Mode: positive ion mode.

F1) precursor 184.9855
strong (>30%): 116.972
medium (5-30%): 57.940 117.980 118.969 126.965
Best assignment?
Reads as inorganic or metal-containing ion. Estimated probability 0.80. Retention time: 11.2 min.

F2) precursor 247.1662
strong (>30%): 124.087 [C6H10N3+]
medium (5-30%): 107.061 [C6H7N2+] 125.091 148.086 [C8H10N3+ loss of C4H9N3] 165.114 [C8H13N4+ loss of C4H6N2]
weak (<5%): 149.090 189.114
Identity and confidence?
Tentative composition C12H19N6+. Estimated probability 0.74. Retention time: 13.2 min.

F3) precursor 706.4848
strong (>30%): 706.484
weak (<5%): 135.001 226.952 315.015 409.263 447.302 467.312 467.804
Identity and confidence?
Tentative composition C37H71NO9P+. The selected precursor is its M+2 isotope peak. Retention time: 12.4 min.

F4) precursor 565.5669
strong (>30%): 282.280 [C18H36NO+] 310.310 [C20H40NO+] 327.336 [C20H43N2O+]
medium (5-30%): 226.955 281.294 [C18H37N2+] 283.280 299.307 [C18H39N2O+] 309.327 [C20H41N2+] 311.315 328.340 565.567 [precursor]
weak (<5%): 158.963 169.987 282.212 284.281 300.305 563.375
Which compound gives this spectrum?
Tentatively N-[2-(hexadecanoylamino)ethyl]octadecanamide, CCCCCCCCCCCCCCCCCC(=O)NCCNC(=O)CCCCCCCCCCCCCCC or a related isomer (C36H72N2O2, [M+H]+). Likely class: Fatty Acyls. Estimated probability 0.64. Retention time: 13.1 min.
Candidates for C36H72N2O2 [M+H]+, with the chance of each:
- N-[2-(hexadecanoylamino)ethyl]octadecanamide, CCCCCCCCCCCCCCCCCC(=O)NCCNC(=O)CCCCCCCCCCCCCCC 0.64
- something else 0.36

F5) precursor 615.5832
strong (>30%): 615.581 [precursor]
medium (5-30%): 260.239 [C18H30N+]
weak (<5%): 176.062 278.249 598.559 [C38H73NNaO2+ loss of NH3]
What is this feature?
Tentatively CCCCCCCCCCCCCCCCCC(=O)NCCNC(=O)CCCCCCCCCCCCCCCCC or a related isomer (C38H76N2O2, [M+Na]+). This ion alone may not settle the call. Estimated probability 0.58. Retention time: 11.9 min.

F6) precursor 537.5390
strong (>30%): 282.280 [C18H36NO+]
medium (5-30%): 281.296 [C18H37N2+] 283.283 299.305 [C18H39N2O+]
weak (<5%): 284.288 300.311 535.330 537.540 [precursor]
Best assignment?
Tentatively N-[2-(hexadecanoylamino)ethyl]hexadecanamide, CCCCCCCCCCCCCCCC(=O)NCCNC(=O)CCCCCCCCCCCCCCC or a related isomer (C34H68N2O2, [M+H]+). Likely class: Fatty Acyls. Estimated probability 0.68. Retention time: 12.0 min.
Candidates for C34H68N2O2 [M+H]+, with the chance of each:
- N-[2-(hexadecanoylamino)ethyl]hexadecanamide, CCCCCCCCCCCCCCCC(=O)NCCNC(=O)CCCCCCCCCCCCCCC 0.68
- something else 0.32

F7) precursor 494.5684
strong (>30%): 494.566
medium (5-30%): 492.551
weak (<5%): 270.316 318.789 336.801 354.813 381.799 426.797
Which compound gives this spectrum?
Reads as inorganic or metal-containing ion. Estimated probability 0.80. Retention time: 10.4 min.

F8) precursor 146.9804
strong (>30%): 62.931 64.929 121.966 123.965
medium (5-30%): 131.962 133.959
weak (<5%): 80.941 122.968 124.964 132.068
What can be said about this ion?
Reads as inorganic or metal-containing ion. Estimated probability 0.80. Retention time: 13.1 min.

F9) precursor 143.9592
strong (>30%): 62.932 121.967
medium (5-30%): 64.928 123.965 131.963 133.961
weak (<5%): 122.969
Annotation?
Reads as inorganic or metal-containing ion. Estimated probability 0.80. Retention time: 12.5 min.

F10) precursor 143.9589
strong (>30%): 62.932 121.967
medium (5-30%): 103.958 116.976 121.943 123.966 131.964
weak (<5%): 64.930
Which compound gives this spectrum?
Reads as inorganic or metal-containing ion. Estimated probability 0.80. Retention time: 11.9 min.

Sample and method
Source given for the study: food metagenome
MS platform: maXis
Extract: ethanol-water (19:1)
Setting: solid material, frozen
Material: Herring_raw
Method: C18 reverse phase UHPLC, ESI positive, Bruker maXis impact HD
Study: GFOP - Food - Beverage - Data set 1
MassIVE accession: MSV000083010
